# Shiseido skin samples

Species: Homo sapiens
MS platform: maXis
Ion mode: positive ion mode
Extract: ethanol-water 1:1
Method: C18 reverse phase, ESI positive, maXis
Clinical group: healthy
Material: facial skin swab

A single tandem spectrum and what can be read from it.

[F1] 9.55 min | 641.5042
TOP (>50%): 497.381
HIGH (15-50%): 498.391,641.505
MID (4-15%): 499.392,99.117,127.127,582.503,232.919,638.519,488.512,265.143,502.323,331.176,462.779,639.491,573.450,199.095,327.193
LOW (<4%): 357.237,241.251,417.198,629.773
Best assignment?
Tentative composition C37H69O8+. This scan alone may not settle the call.
Peak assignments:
- m/z 641.505 precursor
- m/z 573.450 C36H61O5+ (CH8O3 lost)
- m/z 497.381 C29H53O6+
- m/z 331.176 C16H27O7+
- m/z 327.193 C21H27O3+
- m/z 265.143 C15H21O4+
- m/z 199.095 C10H15O4+
- m/z 99.117 C7H15+
